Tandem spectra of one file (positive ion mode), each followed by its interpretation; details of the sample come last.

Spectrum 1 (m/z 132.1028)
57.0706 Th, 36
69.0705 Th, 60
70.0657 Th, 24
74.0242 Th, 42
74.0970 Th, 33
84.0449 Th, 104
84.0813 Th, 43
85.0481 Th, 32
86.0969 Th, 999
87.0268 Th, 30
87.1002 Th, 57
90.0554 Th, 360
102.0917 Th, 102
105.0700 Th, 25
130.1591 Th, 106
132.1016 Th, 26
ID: [M+H]+ of C6H13NO2; a weak lead is Leucine, CC(C)CC(N)C(=O)O or something close to it. It comes off at 2.2 min.
Peak formulas, by exact mass: 69.0705 C5H9+ (loss of CH5NO2) | 74.0242 C2H4NO2+ (loss of C4H10) | 84.0449 C4H6NO+ (loss of C2H8O) | 84.0813 C5H10N+ (loss of CH4O2) | 86.0969 C5H12N+ (loss of CH2O2) | 90.0554 C3H8NO2+ (loss of C3H6) | 102.0917 C5H12NO+ (loss of CH2O) | 132.1016 C6H14NO2+ (precursor)
Ranked candidates for C6H13NO2 [M+H]+: Leucine, CC(C)CC(N)C(=O)O: 0.65 | Isoleucine, CCC(C)C(N)C(=O)O: 0.05 | other: 0.30

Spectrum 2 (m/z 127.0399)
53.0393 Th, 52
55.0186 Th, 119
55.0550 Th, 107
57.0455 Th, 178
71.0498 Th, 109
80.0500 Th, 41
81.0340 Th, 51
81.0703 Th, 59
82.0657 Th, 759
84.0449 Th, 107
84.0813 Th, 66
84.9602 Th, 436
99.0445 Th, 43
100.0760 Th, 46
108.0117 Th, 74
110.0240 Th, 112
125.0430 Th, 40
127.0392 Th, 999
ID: Low-mass fragments fit 99.0445 C5H7O2+, 81.0340 C5H5O+, 71.0498 C4H7O+, 57.0455 C2H5N2+, 55.0550 C4H7+, 55.0186 C3H3O+, 53.0393 C4H5+. It comes off at 2.1 min.

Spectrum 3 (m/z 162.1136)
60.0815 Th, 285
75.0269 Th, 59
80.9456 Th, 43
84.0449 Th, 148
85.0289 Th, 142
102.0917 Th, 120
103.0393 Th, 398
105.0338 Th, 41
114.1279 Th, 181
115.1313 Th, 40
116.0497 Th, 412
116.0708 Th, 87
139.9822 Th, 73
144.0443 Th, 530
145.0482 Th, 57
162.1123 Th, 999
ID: Tentative composition C7H16NO3+. It comes off at 2.2 min.

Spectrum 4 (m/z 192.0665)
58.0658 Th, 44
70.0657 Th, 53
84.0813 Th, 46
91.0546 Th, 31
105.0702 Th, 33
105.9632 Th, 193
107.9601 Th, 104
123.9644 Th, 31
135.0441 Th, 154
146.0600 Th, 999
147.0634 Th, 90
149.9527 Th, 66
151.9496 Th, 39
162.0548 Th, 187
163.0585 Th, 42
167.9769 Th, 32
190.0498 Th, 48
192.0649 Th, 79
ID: Likely formula C10H9NO3 ([M+H]+, ion C10H10NO3+). This scan alone may not settle the call. It comes off at 2.0 min.
Peak formulas, by exact mass: 135.0441 C8H7O2+ (loss of C2H3NO) | 146.0600 C9H8NO+ (loss of CH2O2) | 162.0548 C9H8NO2+ (loss of CH2O) | 192.0649 C10H10NO3+ (precursor)
Ranked candidates for C10H9NO3 [M+H]+: 5-hydroxyindole-3-acetic acid, O=C(O)Cc1c[nH]c2ccc(O)cc12: 0.39 | other: 0.61

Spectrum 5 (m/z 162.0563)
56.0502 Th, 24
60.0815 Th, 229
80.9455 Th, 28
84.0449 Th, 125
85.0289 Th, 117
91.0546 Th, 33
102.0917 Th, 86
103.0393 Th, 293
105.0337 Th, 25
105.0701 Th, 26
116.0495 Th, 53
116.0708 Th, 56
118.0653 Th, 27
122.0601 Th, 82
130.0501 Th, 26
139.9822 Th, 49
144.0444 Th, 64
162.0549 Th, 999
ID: Tentative composition C9H8NO2+. It comes off at 2.3 min.

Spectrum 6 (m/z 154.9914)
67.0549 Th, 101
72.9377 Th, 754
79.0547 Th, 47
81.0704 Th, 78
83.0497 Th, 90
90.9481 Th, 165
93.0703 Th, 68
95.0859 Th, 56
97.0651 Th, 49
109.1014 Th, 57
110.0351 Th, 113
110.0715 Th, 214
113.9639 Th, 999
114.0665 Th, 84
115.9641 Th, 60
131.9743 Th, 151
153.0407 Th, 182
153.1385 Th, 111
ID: Probably not a sample metabolite as such: iron adduct ion, FeC4H7N2O+. It comes off at 2.3 min.

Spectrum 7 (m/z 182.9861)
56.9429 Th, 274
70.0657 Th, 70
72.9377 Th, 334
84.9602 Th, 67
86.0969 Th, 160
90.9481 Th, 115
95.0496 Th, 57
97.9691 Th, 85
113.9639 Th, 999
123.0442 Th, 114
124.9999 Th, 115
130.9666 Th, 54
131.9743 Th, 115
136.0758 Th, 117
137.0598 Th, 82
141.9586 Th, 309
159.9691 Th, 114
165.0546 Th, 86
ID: Reads as inorganic or metal-containing ion. It comes off at 2.0 min.

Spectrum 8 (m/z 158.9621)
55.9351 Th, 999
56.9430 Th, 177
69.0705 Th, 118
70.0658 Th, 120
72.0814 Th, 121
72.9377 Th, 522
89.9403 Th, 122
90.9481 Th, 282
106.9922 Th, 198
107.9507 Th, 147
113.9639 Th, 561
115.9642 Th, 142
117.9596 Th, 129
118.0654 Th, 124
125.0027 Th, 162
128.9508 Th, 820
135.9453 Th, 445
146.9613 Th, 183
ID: Reads as inorganic or metal-containing ion. It comes off at 2.0 min.

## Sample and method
Organism or sample type: Mus musculus
Acquired on: Q Exactive Plus
Study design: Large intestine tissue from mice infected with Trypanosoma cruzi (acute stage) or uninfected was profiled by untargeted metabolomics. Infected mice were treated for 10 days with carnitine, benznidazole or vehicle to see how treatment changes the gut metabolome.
Time: 10 days of treatment
Health: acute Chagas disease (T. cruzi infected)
Material: large intestine tissue
Intestine segment position: B
Treatment: carnitine
Title: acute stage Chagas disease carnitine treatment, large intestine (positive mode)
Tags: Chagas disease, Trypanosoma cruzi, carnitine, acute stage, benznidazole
